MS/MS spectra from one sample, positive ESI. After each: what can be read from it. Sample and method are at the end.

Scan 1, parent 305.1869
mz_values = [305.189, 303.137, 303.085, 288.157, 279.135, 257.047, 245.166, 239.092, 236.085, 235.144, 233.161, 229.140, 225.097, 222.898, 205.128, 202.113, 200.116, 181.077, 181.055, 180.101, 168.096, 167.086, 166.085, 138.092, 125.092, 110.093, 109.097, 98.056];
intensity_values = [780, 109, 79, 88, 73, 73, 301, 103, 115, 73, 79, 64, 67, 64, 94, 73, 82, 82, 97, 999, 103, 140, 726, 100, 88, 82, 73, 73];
Precursor loses C2H4O2 to 245.166. Candidate ion formulas, none certain: C17H25N2O3+ 0.67. Top candidate: [M+H]+ of C17H24N2O3. If C17H25N2O3+: peaks explained: 288.157 C17H22NO3+, 245.166 C15H21N2O+, 235.144 C13H19N2O2+, 180.101 C10H14NO2+, 166.085 C9H12NO2+, 138.092 C8H12NO+. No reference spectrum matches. It comes off at 2.8 min.

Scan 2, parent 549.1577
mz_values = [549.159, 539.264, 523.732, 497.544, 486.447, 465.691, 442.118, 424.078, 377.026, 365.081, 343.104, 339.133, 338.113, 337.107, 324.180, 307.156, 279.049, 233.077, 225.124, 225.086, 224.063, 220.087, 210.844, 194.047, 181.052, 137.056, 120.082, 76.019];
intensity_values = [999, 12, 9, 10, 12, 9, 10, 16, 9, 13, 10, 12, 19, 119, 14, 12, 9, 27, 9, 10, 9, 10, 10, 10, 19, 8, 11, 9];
Tentative composition C24H30NaO13+. Another ion of the same compound would help confirm this. It comes off at 2.9 min.
Peak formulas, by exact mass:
  m/z 549.159 C24H30NaO13+ (precursor)
  m/z 365.081 C15H18NaO9+
  m/z 343.104 C15H19O9+
  m/z 279.049 C13H11O7+
  m/z 233.077 C11H14NaO4+
  m/z 225.124 C14H18NaO+
  m/z 225.086 C13H14NaO2+
  m/z 137.056 C6H10NaO2+

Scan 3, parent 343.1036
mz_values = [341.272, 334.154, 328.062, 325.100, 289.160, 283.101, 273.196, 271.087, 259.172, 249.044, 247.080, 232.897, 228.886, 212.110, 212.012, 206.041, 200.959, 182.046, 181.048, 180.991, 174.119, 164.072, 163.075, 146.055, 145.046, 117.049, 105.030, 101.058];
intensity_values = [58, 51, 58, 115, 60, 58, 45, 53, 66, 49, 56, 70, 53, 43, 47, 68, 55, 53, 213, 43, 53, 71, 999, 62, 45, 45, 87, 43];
Ion C15H19O9+, likely [M+H-H2O]+ of C15H20O10; structure open. This scan alone may not settle the call. It comes off at 2.9 min.
Peak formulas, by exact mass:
  m/z 247.080 C10H15O7+ loss of C5H4O2
  m/z 181.048 C9H9O4+
  m/z 163.075 C10H11O2+
  m/z 101.058 C5H9O2+
Chance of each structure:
  COc1cc(C(=O)OCC2OC(O)C(O)C(O)C2O)cc(OC)c1O as [M+H-H2O]+, p=0.43
  COc1cc2cc(OC)c1OC1OC(COC2=O)C(O)C(O)C1O as [M+H]+, p=0.04
  COc1cc(C(=O)OC2C(O)OC(CO)C(O)C2O)cc(OC)c1O as [M+H-H2O]+, p=0.04
  COc1cc(C(=O)OCC(O)C(O)C(O)C(O)C=O)cc(OC)c1O as [M+H-H2O]+ (in silico), p=0.03
  other, p=0.46

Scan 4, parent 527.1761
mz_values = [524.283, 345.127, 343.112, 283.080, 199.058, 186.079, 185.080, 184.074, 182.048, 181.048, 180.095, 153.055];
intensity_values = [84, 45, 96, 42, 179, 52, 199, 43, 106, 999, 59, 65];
Tentatively COc1cc(C(=O)OCC2OC(Oc3cc(OC)c(OC)c(OC)c3)C(O)C(O)C2O)cc(OC)c1O or a related isomer (C24H30O13, [M+H]+). This scan alone may not settle the call. It comes off at 2.9 min.
Peak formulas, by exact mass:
  m/z 283.080 C13H15O7+
  m/z 199.058 C9H11O5+
  m/z 185.080 C9H13O4+
  m/z 181.048 C9H9O4+
  m/z 153.055 C8H9O3+

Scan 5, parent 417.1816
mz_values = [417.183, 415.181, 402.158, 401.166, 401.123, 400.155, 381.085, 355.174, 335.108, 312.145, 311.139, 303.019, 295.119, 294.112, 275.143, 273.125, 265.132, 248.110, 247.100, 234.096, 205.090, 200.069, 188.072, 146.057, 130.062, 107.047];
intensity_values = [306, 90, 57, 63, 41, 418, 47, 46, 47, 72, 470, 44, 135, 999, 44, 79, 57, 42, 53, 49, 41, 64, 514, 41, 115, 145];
Ion C25H25N2O4+, likely [M+H]+ of C25H24N2O4; structure open. It comes off at 2.9 min.
Peak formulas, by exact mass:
  m/z 400.155 C25H22NO4+ loss of NH3
  m/z 335.108 C24H15O2+ loss of CH10N2O2
  m/z 294.112 C18H16NO3+
  m/z 275.143 C20H19O+
  m/z 265.132 C17H17N2O+
  m/z 200.069 C12H10NO2+
  m/z 188.072 C11H10NO2+

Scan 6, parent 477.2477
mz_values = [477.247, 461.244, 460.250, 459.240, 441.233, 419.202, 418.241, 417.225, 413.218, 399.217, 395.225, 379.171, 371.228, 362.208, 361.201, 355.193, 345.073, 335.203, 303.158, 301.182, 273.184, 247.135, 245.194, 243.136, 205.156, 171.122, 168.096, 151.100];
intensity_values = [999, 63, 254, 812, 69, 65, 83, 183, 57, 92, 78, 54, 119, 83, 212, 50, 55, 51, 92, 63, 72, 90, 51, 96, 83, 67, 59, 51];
Ion C26H37O8+, likely [M+H]+ of C26H36O8; structure open. This scan alone may not settle the call. It comes off at 2.9 min.
Peak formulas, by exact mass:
  m/z 477.247 C26H37O8+ (precursor)
  m/z 459.240 C26H35O7+ loss of H2O
  m/z 419.202 C23H31O7+ loss of C3H6O
  m/z 417.225 C24H33O6+ loss of C2H4O2
  m/z 413.218 C21H33O8+ loss of C5H4
  m/z 399.217 C24H31O5+ loss of C2H6O3
  m/z 379.171 C20H27O7+ loss of C6H10O
  m/z 361.201 C21H29O5+
  m/z 303.158 C18H23O4+
  m/z 273.184 C18H25O2+
  m/z 243.136 C16H19O2+
  m/z 205.156 C14H21O+

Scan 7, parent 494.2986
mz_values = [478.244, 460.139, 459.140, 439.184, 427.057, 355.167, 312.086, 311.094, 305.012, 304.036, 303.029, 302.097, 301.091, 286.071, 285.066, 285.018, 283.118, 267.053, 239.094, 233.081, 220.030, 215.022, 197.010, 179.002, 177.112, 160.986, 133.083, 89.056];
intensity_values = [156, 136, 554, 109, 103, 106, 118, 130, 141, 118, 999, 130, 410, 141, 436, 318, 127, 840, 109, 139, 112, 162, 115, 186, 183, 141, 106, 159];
Tentative composition C27H44NO5S+. This scan alone may not settle the call. Some main peaks are unassigned, so the spectrum may be mixed. It comes off at 2.9 min.

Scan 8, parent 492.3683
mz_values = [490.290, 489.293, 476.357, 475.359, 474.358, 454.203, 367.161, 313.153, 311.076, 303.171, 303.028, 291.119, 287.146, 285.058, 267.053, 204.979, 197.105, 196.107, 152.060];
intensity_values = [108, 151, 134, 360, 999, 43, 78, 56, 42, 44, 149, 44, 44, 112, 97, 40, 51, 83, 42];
Tentative composition C29H50NO5+. It comes off at 3.0 min.
Peak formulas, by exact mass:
  m/z 474.358 C29H48NO4+ loss of H2O

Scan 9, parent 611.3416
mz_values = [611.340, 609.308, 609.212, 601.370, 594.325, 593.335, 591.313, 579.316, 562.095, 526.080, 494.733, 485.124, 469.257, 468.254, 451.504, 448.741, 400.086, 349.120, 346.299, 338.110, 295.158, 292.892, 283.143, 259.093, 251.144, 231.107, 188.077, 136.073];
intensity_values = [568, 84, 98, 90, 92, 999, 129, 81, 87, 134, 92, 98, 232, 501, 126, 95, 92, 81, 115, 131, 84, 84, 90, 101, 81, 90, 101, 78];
Ion C33H47N4O7+, likely [M+H]+ of C33H46N4O7; structure open. This scan alone may not settle the call. It comes off at 3.0 min.
Peak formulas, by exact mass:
  m/z 593.335 C33H45N4O6+ loss of H2O
  m/z 579.316 C32H43N4O6+ loss of CH4O
  m/z 468.254 C31H34NO3+
  m/z 349.120 C20H17N2O4+
  m/z 295.158 C10H23N4O6+
  m/z 283.143 C17H19N2O2+
  m/z 251.144 C18H19O+
  m/z 231.107 C8H15N4O4+
Chance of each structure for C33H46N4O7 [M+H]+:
  CCC1C(C=C2NC(Cc3[nH]c(CC4NC(=O)C(C(C)O)=C4C)c(C)c3CCC(=O)O)=C(CCC(=O)O)C2C)NC(=O)C1C, p=0.06
  CC=C1C(O)NC(Cc2[nH]c(C=c3[nH]c(=C(O)C4NC(=O)C(C)C4CC)c(C)c3CCC(=O)O)c(CCC(=O)O)c2C)C1C, p=0.05
  other, p=0.89

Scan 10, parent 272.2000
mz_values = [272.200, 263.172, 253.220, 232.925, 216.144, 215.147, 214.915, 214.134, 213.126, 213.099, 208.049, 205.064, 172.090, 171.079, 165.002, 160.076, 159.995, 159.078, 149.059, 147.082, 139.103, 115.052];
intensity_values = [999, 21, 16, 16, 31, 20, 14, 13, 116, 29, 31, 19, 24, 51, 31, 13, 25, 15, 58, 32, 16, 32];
Tentatively Dextromethorphan, COc1ccc2c(c1)C13CCCCC1C(C2)N(C)CC3 or a related isomer (C18H25NO, [M+H]+). It comes off at 3.0 min.

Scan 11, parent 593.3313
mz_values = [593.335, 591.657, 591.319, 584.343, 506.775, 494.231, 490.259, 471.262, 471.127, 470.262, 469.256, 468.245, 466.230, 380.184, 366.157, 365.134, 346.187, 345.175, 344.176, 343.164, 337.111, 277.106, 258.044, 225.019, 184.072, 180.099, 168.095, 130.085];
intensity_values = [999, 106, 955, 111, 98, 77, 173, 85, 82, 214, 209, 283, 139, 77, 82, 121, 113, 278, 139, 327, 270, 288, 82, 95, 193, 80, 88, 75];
Tentative composition C33H45N4O6+. It comes off at 3.0 min.
Peak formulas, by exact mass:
  m/z 593.335 C33H45N4O6+ (precursor)
  m/z 490.259 C30H36NO5+
  m/z 469.256 C28H37O6+
  m/z 468.245 C26H34N3O5+
  m/z 466.230 C26H32N3O5+
  m/z 380.184 C23H26NO4+
  m/z 365.134 C22H21O5+
  m/z 345.175 C14H25N4O6+
  m/z 344.176 C22H22N3O+
  m/z 337.111 C14H17N4O6+
  m/z 168.095 C4H14N3O4+
  m/z 130.085 C6H12NO2+
Chance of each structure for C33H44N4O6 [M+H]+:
  Urobilinogen, CCC1=C(C)C(Cc2[nH]c(Cc3[nH]c(CC4NC(=O)C(C)=C4CC)c(C)c3CCC(=O)O)c(CCC(=O)O)c2C)NC1=O, p=0.46
  other, p=0.54

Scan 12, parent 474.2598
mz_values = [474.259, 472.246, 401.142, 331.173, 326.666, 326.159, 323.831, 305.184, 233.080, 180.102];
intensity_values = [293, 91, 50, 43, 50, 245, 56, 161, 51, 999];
Candidate ion formulas, none certain: C21H42NNaO7P+ 0.11. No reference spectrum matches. It comes off at 3.1 min.

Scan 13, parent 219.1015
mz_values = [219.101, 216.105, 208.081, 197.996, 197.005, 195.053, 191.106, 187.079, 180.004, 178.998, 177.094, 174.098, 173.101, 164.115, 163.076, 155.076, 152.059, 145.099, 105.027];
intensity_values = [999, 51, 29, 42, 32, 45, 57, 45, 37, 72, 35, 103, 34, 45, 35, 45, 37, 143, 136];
Composition C13H15O3+; not identified further. This scan alone may not settle the call. It comes off at 3.1 min.

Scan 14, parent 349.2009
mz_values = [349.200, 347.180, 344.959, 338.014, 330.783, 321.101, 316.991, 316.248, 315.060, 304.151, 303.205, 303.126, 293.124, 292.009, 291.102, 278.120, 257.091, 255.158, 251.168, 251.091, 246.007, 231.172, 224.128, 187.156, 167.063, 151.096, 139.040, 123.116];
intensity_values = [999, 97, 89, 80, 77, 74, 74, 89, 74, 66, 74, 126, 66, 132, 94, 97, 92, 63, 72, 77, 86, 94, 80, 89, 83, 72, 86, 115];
Composition C20H29O5+; not identified further. This scan alone may not settle the call. It comes off at 3.1 min.

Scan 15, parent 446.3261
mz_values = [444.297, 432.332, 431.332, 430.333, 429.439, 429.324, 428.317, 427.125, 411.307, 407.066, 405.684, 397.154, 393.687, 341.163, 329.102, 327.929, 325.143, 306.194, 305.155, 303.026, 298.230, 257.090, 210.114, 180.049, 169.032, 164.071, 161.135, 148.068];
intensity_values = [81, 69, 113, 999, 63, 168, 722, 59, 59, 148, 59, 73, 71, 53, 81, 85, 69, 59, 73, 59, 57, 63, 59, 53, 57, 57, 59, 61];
Tentative composition C27H44NO4+. It comes off at 3.1 min.

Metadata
Organism or sample type: Homo sapiens
Acquired on: maXis
Sample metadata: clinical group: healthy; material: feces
Study: DrugMetabolism
Accession: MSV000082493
